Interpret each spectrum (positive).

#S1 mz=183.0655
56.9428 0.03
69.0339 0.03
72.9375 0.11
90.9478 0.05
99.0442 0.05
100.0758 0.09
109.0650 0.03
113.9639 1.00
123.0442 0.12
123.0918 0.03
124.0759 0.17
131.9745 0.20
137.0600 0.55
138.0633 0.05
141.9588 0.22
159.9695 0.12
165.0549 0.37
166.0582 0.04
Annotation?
Ion C9H11O4+, likely [M+H]+ of C9H10O4; structure open. Some main peaks are unassigned, so the spectrum may be mixed. Observed at 53 s.

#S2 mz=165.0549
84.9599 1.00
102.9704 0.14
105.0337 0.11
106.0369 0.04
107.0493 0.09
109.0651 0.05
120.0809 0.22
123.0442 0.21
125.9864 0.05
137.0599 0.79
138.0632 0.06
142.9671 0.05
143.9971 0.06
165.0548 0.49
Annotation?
Mass differences fit CO to 137.0599, C2H2O to 123.0442, C2H4O2 to 105.0337. Low-mass fragments fit 137.0599 C8H9O2+, 123.0442 C7H7O2+, 107.0493 C7H7O+. Observed at 53 s.

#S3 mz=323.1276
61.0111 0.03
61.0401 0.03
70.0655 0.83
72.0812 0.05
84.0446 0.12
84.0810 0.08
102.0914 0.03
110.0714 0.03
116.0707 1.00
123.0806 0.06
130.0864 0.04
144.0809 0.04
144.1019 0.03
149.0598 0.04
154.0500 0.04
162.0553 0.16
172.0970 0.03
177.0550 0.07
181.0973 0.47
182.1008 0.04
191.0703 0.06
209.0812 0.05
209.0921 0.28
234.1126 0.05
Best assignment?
Formula candidates: C12H23N2O6S+ (94% of fragment height). Top candidate: [M+H]+ of C12H22N2O6S. Under C12H23N2O6S+: assigned ions: 209.0921 C10H13N2O3+, 209.0812 C11H13O4+, 191.0703 C11H11O3+, 181.0973 C9H13N2O2+, 177.0550 C10H9O3+, 162.0553 C9H8NO2+, 130.0864 C6H12NO2+, 123.0806 C8H11O+, 116.0707 C5H10NO2+, 84.0810 C5H10N+, 84.0446 C4H6NO+, 72.0812 C4H10N+, 70.0655 C4H8N+. Observed at 55 s.

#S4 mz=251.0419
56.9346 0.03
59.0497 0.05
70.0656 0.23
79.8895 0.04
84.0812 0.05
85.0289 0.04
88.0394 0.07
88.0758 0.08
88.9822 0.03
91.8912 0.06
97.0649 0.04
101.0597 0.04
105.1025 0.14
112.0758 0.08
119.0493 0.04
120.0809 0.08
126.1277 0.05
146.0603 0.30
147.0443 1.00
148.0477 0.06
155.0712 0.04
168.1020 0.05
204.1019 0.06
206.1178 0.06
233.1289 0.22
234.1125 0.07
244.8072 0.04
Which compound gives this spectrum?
Low-mass fragments fit 112.0758 C6H10NO+, 88.0758 C4H10NO+, 88.0394 C3H6NO2+, 70.0656 C4H8N+. Observed at 56 s.

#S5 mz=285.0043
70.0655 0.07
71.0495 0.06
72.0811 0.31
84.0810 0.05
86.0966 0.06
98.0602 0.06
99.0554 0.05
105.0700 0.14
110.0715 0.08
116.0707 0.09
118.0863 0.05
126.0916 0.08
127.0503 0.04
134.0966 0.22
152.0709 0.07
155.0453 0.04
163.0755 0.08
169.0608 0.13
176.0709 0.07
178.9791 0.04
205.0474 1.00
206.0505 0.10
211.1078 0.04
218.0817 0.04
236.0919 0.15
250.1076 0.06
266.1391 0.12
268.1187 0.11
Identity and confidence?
Ion formula probably C9H10NaO7S+. Another ion of the same compound would help confirm this. Observed at 56 s.

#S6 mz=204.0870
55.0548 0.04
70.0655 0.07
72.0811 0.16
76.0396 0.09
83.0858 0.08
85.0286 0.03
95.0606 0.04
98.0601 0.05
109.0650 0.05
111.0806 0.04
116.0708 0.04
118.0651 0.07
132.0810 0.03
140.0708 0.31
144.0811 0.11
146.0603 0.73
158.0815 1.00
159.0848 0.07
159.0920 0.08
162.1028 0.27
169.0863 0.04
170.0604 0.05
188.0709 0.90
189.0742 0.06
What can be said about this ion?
Tentatively 2-[(2-carboxyacetyl)amino]-3-methylbutanoic acid, CC(C)C(NC(=O)CC(=O)O)C(=O)O (C8H13NO5, [M+H]+). Some main peaks are unassigned, so the spectrum may be mixed. Observed at 57 s.

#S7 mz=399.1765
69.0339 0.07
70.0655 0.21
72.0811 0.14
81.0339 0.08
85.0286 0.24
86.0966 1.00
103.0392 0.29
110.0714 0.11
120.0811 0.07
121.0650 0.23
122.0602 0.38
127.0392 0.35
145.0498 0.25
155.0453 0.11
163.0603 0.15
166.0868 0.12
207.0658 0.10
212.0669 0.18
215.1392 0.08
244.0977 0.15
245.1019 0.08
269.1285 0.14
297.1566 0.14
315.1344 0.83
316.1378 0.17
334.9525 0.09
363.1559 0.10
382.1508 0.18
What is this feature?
Ion formula probably C18H27N2O8+. Estimated probability 0.55. Observed at 58 s.
Peak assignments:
m/z 69.0339 C4H5O+
m/z 70.0655 C4H8N+
m/z 72.0811 C4H10N+
m/z 81.0339 C5H5O+
m/z 85.0286 C4H5O2+
m/z 86.0966 C5H12N+
m/z 103.0392 C4H7O3+
m/z 120.0811 C8H10N+
m/z 121.0650 C8H9O+
m/z 122.0602 C7H8NO+
m/z 127.0392 C6H7O3+
m/z 145.0498 C6H9O4+
m/z 155.0453 C6H7N2O3+
m/z 163.0603 C6H11O5+
m/z 166.0868 C9H12NO2+
m/z 207.0658 C11H11O4+ (loss of C7H16N2O4)
m/z 215.1392 C10H19N2O3+ (loss of C8H8O5)
m/z 245.1019 C11H17O6+ (loss of C7H10N2O2)
m/z 269.1285 C16H17N2O2+ (loss of C2H10O6)
m/z 297.1566 C15H23NO5+•
m/z 315.1344 C17H19N2O4+ (loss of CH8O4)
m/z 363.1559 C18H23N2O6+ (loss of 2 H2O)
m/z 382.1508 C18H24NO8+ (loss of NH3)

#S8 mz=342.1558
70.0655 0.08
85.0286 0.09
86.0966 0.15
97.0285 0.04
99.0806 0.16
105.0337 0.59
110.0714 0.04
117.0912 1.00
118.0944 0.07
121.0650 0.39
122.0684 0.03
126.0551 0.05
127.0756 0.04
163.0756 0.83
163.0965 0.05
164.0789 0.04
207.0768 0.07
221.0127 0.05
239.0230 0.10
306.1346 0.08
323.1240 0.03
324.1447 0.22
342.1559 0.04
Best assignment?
Ion C16H24NO7+, likely [M+H]+ of C16H23NO7; structure open. A better scan would help confirm this. Estimated probability 0.90. Observed at 59 s.
Peak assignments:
m/z 70.0655 C4H8N+
m/z 85.0286 C4H5O2+
m/z 86.0966 C5H12N+
m/z 99.0806 C6H11O+
m/z 105.0337 C7H5O+
m/z 117.0912 C6H13O2+
m/z 121.0650 C8H9O+
m/z 126.0551 C6H8NO2+
m/z 127.0756 C7H11O2+
m/z 163.0756 C10H11O2+ (loss of C6H13NO5)
m/z 163.0965 C7H15O4+ (loss of C9H9NO3)
m/z 306.1346 C16H20NO5+ (loss of 2 H2O)
m/z 324.1447 C16H22NO6+ (loss of H2O)
m/z 342.1559 precursor

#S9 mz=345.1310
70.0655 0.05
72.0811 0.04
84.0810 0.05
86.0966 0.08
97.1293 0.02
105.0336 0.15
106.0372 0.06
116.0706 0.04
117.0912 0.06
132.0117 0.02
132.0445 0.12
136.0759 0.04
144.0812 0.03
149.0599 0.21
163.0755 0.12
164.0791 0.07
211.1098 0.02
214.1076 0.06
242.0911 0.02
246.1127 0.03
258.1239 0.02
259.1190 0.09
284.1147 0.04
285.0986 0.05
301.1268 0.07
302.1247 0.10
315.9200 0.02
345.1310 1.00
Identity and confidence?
Mass differences fit HNCO to 302.1247. Low-mass fragments fit 144.0812 C10H10N+, 136.0759 C8H10NO+, 117.0912 C6H13O2+, 116.0706 C5H10NO2+, 86.0966 C5H12N+, 84.0810 C5H10N+, 72.0811 C4H10N+, 70.0655 C4H8N+. Observed at 60 s.

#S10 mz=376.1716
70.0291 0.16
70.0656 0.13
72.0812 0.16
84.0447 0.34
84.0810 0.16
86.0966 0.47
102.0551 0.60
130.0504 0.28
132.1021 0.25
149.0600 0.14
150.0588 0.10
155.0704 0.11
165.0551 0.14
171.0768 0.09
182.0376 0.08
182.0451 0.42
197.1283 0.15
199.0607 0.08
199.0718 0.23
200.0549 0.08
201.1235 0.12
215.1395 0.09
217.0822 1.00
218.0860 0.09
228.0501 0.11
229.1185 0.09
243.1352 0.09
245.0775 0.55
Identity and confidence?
[M+H]+ of C15H25N3O8; a weak lead is Asp-Glu-Leu, CC(C)CC(NC(=O)C(CCC(=O)O)NC(=O)C(N)CC(=O)O)C(=O)O or something close to it. Estimated probability 0.50. Observed at 60 s.
Peak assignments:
m/z 70.0291 C3H4NO+
m/z 70.0656 C4H8N+
m/z 72.0812 C4H10N+
m/z 84.0447 C4H6NO+
m/z 84.0810 C5H10N+
m/z 86.0966 C5H12N+
m/z 102.0551 C4H8NO2+
m/z 130.0504 C5H8NO3+
m/z 132.1021 C6H14NO2+
m/z 149.0600 C9H9O2+
m/z 155.0704 C8H11O3+
m/z 165.0551 C9H9O3+
m/z 171.0768 C7H11N2O3+
m/z 182.0451 C8H8NO4+ (loss of C7H18N2O4)
m/z 197.1283 C10H17N2O2+ (loss of C5H9NO6)
m/z 199.0607 C9H11O5+ (loss of C6H15N3O3)
m/z 199.0718 C8H11N2O4+ (loss of C7H15NO4)
m/z 200.0549 C8H10NO5+ (loss of C7H16N2O3)
m/z 201.1235 C9H17N2O3+ (loss of C6H9NO5)
m/z 215.1395 C10H19N2O3+ (loss of C5H7NO5)
m/z 217.0822 C8H13N2O5+ (loss of C7H13NO3)
m/z 228.0501 C9H10NO6+ (loss of C6H16N2O2)
m/z 229.1185 C10H17N2O4+ (loss of C5H9NO4)
m/z 243.1352 C11H19N2O4+ (loss of C4H7NO4)
m/z 245.0775 C9H13N2O6+ (loss of C6H13NO2)
Ranked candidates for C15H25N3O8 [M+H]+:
Asp-Glu-Ile, CCC(C)C(NC(=O)C(CCC(=O)O)NC(=O)C(N)CC(=O)O)C(=O)O, p=0.09
Asp-Glu-Leu, CC(C)CC(NC(=O)C(CCC(=O)O)NC(=O)C(N)CC(=O)O)C(=O)O, p=0.08
something else, p=0.83

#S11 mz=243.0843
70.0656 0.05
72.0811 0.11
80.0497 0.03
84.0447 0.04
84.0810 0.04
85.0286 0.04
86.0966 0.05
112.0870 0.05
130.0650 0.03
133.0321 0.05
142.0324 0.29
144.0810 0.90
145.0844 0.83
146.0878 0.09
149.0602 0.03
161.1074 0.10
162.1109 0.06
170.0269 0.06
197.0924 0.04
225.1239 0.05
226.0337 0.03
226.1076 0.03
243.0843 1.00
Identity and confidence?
Low-mass fragments fit 112.0870 C5H10N3+, 72.0811 C4H10N+, 70.0656 C4H8N+. Observed at 61 s.

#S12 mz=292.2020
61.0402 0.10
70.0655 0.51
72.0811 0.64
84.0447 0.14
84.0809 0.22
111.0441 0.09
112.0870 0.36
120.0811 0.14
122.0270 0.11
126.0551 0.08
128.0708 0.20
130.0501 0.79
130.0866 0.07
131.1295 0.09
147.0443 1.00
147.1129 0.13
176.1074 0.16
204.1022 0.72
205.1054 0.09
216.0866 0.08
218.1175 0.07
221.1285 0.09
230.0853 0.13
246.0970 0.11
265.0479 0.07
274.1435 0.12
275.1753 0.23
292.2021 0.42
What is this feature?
Ion C16H26N3O2+, likely [M+H]+ of C16H25N3O2; structure open. Estimated probability 0.80. Observed at 62 s.
Peak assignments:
m/z 70.0655 C4H8N+
m/z 72.0811 C4H10N+
m/z 84.0447 C4H6NO+
m/z 84.0809 C5H10N+
m/z 111.0441 C6H7O2+ (loss of C10H19N3)
m/z 112.0870 C5H10N3+ (loss of C11H16O2)
m/z 120.0811 C8H10N+ (loss of C8H16N2O2)
m/z 126.0551 C6H8NO2+ (loss of C10H18N2)
m/z 128.0708 C6H10NO2+ (loss of C10H16N2)
m/z 130.0866 C6H12NO2+ (loss of C10H14N2)
m/z 147.0443 C9H7O2+ (loss of C7H19N3)
m/z 147.1129 C6H15N2O2+ (loss of C10H11N)
m/z 176.1074 C11H14NO+ (loss of C5H12N2O)
m/z 204.1022 C12H14NO2+ (loss of C4H12N2)
m/z 218.1175 C13H16NO2+ (loss of C3H10N2)
m/z 221.1285 C12H17N2O2+ (loss of C4H9N)
m/z 275.1753 C16H23N2O2+ (loss of NH3)
m/z 292.2021 precursor
Ranked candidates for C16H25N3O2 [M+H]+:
NCCCCNCCCNC(=O)C=Cc1ccc(O)cc1 (in silico), p=0.09
p-Coumaroyl spermidine, NCCCNCCCCNC(=O)C=Cc1ccc(O)cc1, p=0.08
CC(=O)c1cccc(C(=O)NCCCNCCCCN)c1 (in silico), p=0.04
NCCCCNCCCNC(=O)C=Cc1cccc(O)c1 (in silico), p=0.04
something else, p=0.75

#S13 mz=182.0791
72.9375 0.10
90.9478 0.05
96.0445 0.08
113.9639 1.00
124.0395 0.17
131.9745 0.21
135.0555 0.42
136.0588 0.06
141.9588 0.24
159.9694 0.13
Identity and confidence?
The ion is C7H13NNaO3+. Another ion of the same compound would help confirm this. Some main peaks are unassigned, so the spectrum may be mixed. Observed at 65 s.

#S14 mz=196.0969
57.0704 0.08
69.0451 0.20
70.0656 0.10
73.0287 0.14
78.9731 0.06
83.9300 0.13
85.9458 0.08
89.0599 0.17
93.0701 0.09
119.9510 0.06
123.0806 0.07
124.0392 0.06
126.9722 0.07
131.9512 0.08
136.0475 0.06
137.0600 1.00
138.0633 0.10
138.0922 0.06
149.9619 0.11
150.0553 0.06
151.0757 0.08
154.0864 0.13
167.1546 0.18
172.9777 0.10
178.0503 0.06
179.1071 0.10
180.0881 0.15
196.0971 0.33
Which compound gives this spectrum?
Tentatively N-Acetyldopamine, CC(=O)NCCc1ccc(O)c(O)c1 (C10H13NO3, [M+H]+). Estimated probability 0.56. Observed at 67 s.
Peak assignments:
m/z 57.0704 C4H9+ (loss of C6H5NO3)
m/z 70.0656 C4H8N+ (loss of C6H6O3)
m/z 73.0287 C3H5O2+ (loss of C7H9NO)
m/z 89.0599 C4H9O2+ (loss of C6H5NO)
m/z 93.0701 C7H9+ (loss of C3H5NO3)
m/z 123.0806 C8H11O+ (loss of C2H3NO2)
m/z 124.0392 C6H6NO2+ (loss of C4H8O)
m/z 137.0600 C8H9O2+ (loss of C2H5NO)
m/z 138.0922 C8H12NO+ (loss of C2H2O2)
m/z 150.0553 C8H8NO2+ (loss of C2H6O)
m/z 151.0757 C9H11O2+ (loss of CH3NO)
m/z 154.0864 C8H12NO2+ (loss of C2H2O)
m/z 196.0971 precursor
Ranked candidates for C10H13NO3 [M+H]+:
N-Acetyldopamine, CC(=O)NCCc1ccc(O)c(O)c1, p=0.56
something else, p=0.44

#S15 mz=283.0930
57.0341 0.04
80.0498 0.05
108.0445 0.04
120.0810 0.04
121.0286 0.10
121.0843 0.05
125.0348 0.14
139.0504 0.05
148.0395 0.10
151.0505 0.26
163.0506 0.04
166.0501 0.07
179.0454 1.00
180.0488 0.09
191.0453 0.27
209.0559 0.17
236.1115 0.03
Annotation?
Ion C12H15N2O6+, likely [M+H]+ of C12H14N2O6; structure open. Estimated probability 0.82. Observed at 68 s.
Peak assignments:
m/z 80.0498 C5H6N+
m/z 120.0810 C8H10N+ (loss of C4H5NO6)
m/z 121.0286 C7H5O2+ (loss of C5H10N2O4)
m/z 125.0348 C5H5N2O2+ (loss of C7H10O4)
m/z 139.0504 C6H7N2O2+ (loss of C6H8O4)
m/z 148.0395 C8H6NO2+ (loss of C4H9NO4)
m/z 151.0505 C7H7N2O2+ (loss of C5H8O4)
m/z 166.0501 C8H8NO3+ (loss of C4H7NO3)
m/z 179.0454 C8H7N2O3+ (loss of C4H8O3)
m/z 191.0453 C9H7N2O3+ (loss of C3H8O3)
m/z 209.0559 C9H9N2O4+ (loss of C3H6O2)

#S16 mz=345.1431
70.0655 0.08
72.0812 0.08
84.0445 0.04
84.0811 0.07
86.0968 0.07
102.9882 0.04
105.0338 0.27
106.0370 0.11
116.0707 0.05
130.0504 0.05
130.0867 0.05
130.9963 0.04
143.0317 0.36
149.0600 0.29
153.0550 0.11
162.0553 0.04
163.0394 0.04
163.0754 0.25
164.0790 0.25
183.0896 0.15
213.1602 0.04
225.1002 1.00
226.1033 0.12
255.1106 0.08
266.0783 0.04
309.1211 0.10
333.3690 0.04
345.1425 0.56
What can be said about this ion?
Ion C16H22N2NaO5+, likely [M+Na]+ of C16H22N2O5; structure open. Another ion of the same compound would help confirm this. Estimated probability 0.79. Observed at 74 s.
Peak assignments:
m/z 70.0655 C4H8N+
m/z 72.0812 C4H10N+
m/z 84.0445 C4H6NO+
m/z 84.0811 C5H10N+
m/z 86.0968 C5H12N+
m/z 105.0338 C7H5O+
m/z 116.0707 C5H10NO2+
m/z 130.0504 C5H8NO3+
m/z 130.0867 C6H12NO2+
m/z 143.0317 C4H8NaO4+
m/z 149.0600 C9H9O2+ (loss of C7H13N2NaO3)
m/z 153.0550 C8H9O3+ (loss of C8H13N2NaO2)
m/z 162.0553 C9H8NO2+ (loss of C7H14NNaO3)
m/z 163.0394 C9H7O3+ (loss of C7H15N2NaO2)
m/z 163.0754 C10H11O2+ (loss of C6H11N2NaO3)
m/z 183.0896 C10H12N2Na+ (loss of C6H10O5)
m/z 225.1002 C12H14N2NaO+ (loss of C4H8O4)
m/z 255.1106 C13H16N2NaO2+ (loss of C3H6O3)
m/z 345.1425 precursor

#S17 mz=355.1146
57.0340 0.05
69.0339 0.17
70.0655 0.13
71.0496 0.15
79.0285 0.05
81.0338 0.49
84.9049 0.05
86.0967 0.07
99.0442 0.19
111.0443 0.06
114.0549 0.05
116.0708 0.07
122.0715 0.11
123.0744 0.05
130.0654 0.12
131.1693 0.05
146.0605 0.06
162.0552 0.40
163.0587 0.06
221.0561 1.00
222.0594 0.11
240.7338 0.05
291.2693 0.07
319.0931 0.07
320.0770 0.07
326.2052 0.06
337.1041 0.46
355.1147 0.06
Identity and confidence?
Formula candidates: C15H19N2O8+ (82% of fragment height). Top candidate: [M+H]+ of C15H18N2O8. Under C15H19N2O8+: fragments: 337.1041 C15H17N2O7+, 320.0770 C15H14NO7+, 319.0931 C15H15N2O6+, 221.0561 C10H9N2O4+, 162.0552 C9H8NO2+, 146.0605 C9H8NO+, 130.0654 C9H8N+, 116.0708 C5H10NO2+, 114.0549 C5H8NO2+, 111.0443 C6H7O2+, 99.0442 C5H7O2+, 86.0967 C5H12N+, 81.0338 C5H5O+, 79.0285 C4H3N2+, 71.0496 C4H7O+, 70.0655 C4H8N+, 69.0339 C4H5O+, 57.0340 C3H5O+. Mass differences fit H2O to 337.1041. Observed at 74 s.

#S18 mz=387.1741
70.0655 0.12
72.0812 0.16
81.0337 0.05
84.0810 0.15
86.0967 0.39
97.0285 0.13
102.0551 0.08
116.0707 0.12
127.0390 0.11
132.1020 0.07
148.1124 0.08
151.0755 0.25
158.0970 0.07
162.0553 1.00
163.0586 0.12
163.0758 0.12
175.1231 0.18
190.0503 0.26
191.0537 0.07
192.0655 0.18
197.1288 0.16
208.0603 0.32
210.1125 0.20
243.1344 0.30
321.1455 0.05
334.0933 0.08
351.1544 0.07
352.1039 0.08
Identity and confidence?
Low-mass fragments fit 158.0970 C11H12N+, 151.0755 C9H11O2+, 148.1124 C10H14N+, 132.1020 C6H14NO2+, 127.0390 C6H7O3+, 116.0707 C5H10NO2+, 102.0551 C4H8NO2+, 97.0285 C5H5O2+, 86.0967 C5H12N+, 84.0810 C5H10N+, 81.0337 C5H5O+, 72.0812 C4H10N+, 70.0655 C4H8N+. Observed at 75 s.

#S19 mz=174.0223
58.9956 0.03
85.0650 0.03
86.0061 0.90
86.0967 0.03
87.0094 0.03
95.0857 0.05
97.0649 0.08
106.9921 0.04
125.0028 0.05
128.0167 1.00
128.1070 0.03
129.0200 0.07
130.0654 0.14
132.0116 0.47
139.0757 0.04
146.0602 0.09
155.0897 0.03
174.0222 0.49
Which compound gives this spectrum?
The ion is C6H8NO3S+. A better scan would help confirm this. Estimated probability 0.96. Observed at 75 s.
Peak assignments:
m/z 86.0061 C3H4NS+ (loss of C3H4O3)
m/z 128.0167 C5H6NOS+ (loss of CH2O2)
m/z 132.0116 C4H6NO2S+ (loss of C2H2O)
m/z 174.0222 precursor
Ranked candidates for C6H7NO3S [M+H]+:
CC(=O)C1=NC(C(=O)O)CS1 (in silico), p=0.14
7-oxo-4-thia-1-azabicyclo[3.2.0]heptane-2-carboxylic acid, O=C(O)C1CSC2CC(=O)N21, p=0.10
7-oxo-4-thia-1-azabicyclo[3.2.0]heptane-3-carboxylic acid, O=C(O)C1CN2C(=O)CC2S1, p=0.04
something else, p=0.72

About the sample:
Species: Mus musculus
MS platform: Q Exactive
Study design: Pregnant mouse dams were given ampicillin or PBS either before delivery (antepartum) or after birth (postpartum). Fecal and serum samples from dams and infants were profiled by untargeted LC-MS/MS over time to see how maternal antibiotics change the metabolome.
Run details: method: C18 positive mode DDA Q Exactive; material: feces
Project: Maternal Infant Mouse Antibiotics
